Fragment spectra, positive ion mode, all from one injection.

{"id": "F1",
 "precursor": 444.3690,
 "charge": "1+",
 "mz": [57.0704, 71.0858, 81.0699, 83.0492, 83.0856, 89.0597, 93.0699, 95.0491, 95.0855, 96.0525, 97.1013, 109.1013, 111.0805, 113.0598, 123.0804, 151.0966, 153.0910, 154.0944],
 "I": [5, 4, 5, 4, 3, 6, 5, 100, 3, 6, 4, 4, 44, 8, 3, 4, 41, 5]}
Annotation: Ion formula probably C25H50NO5+. Confidence 0.69. Retention time: 7.1 min.
Assigned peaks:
- m/z 57.0704 C4H9+
- m/z 71.0858 C5H11+
- m/z 81.0699 C6H9+
- m/z 83.0492 C5H7O+
- m/z 93.0699 C7H9+
- m/z 95.0491 C6H7O+
- m/z 97.1013 C7H13+
- m/z 109.1013 C8H13+
- m/z 111.0805 C7H11O+
- m/z 113.0598 C6H9O2+
- m/z 153.0910 C9H13O2+

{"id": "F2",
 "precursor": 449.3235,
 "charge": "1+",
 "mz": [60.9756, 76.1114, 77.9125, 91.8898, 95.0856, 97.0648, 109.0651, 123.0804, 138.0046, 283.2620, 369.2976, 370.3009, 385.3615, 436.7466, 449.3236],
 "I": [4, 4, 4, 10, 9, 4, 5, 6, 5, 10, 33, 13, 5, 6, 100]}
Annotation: Ion formula probably C25H46NaO5+. This ion alone may not settle the call. Retention time: 7.1 min.

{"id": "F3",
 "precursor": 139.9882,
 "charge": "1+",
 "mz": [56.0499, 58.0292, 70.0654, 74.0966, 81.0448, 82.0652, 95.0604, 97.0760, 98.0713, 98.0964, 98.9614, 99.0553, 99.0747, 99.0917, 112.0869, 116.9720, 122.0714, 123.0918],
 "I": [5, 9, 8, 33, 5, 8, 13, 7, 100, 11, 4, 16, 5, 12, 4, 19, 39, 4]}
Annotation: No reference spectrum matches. No formula scored well. Retention time: 7.1 min.

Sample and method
Source: Homo sapiens
Acquired on: Q Exactive
Preparation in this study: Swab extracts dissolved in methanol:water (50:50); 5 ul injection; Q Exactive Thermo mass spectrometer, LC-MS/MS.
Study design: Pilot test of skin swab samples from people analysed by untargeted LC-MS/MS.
Sample: extract: methanol:water (50:50); method: Q Exactive, LC-MS/MS; material: skin swab
Dataset: CMI Loreal pilot swab samples test
